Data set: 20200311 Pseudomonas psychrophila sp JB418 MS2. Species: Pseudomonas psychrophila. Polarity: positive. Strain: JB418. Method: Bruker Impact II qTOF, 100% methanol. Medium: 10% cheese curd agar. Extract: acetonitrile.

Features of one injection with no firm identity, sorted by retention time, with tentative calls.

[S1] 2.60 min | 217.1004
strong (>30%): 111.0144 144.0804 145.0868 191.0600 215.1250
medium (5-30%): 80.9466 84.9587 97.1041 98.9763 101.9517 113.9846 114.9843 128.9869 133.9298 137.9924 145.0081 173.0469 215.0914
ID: Formula: undetermined. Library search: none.

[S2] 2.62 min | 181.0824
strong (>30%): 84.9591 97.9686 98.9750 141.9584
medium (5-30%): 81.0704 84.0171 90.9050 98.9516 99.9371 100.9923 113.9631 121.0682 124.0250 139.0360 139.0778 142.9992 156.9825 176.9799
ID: Best ion formula, uncertain: C8H14NaO3+. This spectrum alone may not be enough to confirm it. Some main peaks are unassigned, so the spectrum may be mixed.

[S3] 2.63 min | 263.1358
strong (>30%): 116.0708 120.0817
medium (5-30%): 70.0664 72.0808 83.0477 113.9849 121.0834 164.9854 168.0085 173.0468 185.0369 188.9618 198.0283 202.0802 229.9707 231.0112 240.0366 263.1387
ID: Small ions: 120.0817 C8H10N+, 116.0708 C5H10NO2+, 72.0808 C4H10N+. Commonly read as 120.0817 (phenylalanine immonium), though other structures fit. Formula: undetermined. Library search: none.

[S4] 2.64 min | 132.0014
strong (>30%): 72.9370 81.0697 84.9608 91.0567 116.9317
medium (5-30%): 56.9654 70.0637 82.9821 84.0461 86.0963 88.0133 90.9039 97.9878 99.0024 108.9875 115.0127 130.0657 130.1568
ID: Formula: undetermined. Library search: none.

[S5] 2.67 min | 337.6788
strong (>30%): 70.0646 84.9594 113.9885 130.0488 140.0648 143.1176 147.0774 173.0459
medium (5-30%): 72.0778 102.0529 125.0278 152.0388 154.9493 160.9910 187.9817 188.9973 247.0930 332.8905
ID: Small ions: 70.0646 C4H8N+. Commonly read as 70.0646 (proline immonium), though other structures fit. Formula: undetermined. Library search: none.

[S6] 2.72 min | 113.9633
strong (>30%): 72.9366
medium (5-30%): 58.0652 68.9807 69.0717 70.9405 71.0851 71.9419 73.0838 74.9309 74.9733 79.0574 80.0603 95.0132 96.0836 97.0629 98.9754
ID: Formula: undetermined. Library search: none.

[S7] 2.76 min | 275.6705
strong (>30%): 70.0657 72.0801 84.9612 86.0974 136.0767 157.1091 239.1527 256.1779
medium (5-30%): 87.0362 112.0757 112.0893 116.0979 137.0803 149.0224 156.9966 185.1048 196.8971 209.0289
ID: Small ions: 72.0801 C4H10N+, 70.0657 C4H8N+. Commonly read as 70.0657 (proline immonium), though other structures fit. Formula: undetermined. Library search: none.

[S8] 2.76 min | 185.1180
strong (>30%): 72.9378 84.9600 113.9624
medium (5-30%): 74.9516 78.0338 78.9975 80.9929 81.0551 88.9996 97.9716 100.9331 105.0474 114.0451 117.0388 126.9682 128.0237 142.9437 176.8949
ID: Formula: undetermined. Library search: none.

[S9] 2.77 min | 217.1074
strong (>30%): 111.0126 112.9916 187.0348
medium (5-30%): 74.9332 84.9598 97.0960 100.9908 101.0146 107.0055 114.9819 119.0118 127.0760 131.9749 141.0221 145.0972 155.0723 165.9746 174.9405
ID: Small ions: 127.0760 C7H11O2+. Formula: undetermined. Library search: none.

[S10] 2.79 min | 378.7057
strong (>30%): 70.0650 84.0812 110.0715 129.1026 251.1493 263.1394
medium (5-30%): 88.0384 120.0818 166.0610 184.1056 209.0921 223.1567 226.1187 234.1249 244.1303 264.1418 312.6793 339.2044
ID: Small ions: 129.1026 C6H13N2O+, 120.0818 C8H10N+, 88.0384 C3H6NO2+, 84.0812 C5H10N+, 70.0650 C4H8N+. Commonly read as 120.0818 (phenylalanine immonium), 84.0812 (lysine or pipecolate immonium), 70.0650 (proline immonium), though other structures fit. Formula: undetermined. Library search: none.

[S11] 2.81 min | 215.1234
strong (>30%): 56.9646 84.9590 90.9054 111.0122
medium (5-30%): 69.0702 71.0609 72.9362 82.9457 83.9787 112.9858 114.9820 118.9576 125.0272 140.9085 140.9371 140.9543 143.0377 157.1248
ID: Small ions: 71.0609 C3H7N2+, 69.0702 C5H9+. Formula: undetermined. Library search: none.

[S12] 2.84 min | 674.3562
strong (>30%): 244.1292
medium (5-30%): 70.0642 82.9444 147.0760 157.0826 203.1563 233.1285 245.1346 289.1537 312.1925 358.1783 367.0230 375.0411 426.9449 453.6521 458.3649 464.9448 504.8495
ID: Small ions: 147.0760 C5H11N2O3+, 70.0642 C4H8N+. Formula: undetermined. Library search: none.

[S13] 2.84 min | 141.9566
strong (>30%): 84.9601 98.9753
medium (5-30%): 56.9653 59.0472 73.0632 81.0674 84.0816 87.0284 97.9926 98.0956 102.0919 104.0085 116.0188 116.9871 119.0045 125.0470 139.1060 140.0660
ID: Formula: undetermined. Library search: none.

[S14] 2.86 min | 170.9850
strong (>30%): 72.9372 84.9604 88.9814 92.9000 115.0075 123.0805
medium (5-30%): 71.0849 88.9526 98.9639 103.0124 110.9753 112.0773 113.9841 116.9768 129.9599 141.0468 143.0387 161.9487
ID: Formula: undetermined. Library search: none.

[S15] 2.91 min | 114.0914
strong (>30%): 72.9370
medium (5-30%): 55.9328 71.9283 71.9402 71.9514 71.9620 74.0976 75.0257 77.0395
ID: Best ion formula, uncertain: C6H12NO+. Some main peaks are unassigned, so the spectrum may be mixed.

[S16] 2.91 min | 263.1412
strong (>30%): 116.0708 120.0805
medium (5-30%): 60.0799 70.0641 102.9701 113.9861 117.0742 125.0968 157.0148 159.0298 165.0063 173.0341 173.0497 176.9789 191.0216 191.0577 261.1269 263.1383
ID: Best ion formula, uncertain: C11H23N2O3S+. This spectrum alone may not be enough to confirm it. (p = 0.63).
Peak assignments: 60.0799 C3H10N+; 70.0641 C4H8N+; 116.0708 C5H10NO2+; 120.0805 C8H10N+; 125.0968 C8H13O+
Chance of each structure for C11H22N2O3S [M+H]+: Leu-met, CSCCC(NC(=O)C(N)CC(C)C)C(=O)O: 0.23; H-Ile-Met-OH, CCC(C)C(N)C(=O)NC(CCSC)C(=O)O: 0.04; not listed: 0.73

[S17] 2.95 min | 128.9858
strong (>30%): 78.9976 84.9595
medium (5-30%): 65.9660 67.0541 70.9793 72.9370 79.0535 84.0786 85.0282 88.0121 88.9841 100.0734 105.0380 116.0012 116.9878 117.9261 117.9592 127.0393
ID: Formula: undetermined. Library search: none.

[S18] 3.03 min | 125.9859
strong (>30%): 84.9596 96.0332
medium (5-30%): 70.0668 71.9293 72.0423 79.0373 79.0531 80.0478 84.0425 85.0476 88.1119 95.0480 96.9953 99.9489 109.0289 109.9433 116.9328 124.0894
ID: Formula: undetermined. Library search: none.

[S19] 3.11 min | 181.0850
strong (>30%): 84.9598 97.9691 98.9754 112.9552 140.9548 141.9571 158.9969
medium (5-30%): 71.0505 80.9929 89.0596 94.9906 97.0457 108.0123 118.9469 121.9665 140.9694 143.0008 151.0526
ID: Small ions: 89.0596 C4H9O2+. Commonly read as 89.0596 (polyethylene glycol unit), though other structures fit. Formula: undetermined. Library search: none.

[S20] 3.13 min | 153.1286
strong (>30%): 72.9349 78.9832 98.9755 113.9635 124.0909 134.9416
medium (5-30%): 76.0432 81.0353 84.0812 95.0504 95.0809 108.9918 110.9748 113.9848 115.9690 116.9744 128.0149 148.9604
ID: Formula: undetermined. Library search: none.

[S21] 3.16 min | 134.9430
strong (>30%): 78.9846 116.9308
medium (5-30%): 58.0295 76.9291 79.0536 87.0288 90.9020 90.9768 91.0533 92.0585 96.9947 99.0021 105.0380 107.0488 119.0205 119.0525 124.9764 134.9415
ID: Formula: undetermined. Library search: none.

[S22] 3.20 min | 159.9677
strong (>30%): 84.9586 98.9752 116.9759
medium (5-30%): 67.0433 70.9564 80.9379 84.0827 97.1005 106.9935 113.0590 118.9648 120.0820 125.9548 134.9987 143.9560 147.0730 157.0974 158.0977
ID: Formula: undetermined. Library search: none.

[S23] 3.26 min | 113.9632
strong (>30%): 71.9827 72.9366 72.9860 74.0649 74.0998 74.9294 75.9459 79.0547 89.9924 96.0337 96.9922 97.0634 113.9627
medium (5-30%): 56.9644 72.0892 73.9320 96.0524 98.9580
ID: Formula: undetermined. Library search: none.

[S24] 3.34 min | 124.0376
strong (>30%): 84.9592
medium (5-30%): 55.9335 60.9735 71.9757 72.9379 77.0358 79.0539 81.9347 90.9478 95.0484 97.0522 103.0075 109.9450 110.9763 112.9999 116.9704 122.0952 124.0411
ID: Formula: undetermined. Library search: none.

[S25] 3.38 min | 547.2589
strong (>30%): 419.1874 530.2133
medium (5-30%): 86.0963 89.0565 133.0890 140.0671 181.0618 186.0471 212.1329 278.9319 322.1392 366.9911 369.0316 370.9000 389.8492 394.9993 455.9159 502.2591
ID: Small ions: 86.0963 C5H12N+. Commonly read as 86.0963 (leucine or isoleucine immonium), though other structures fit. Formula: undetermined. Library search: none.
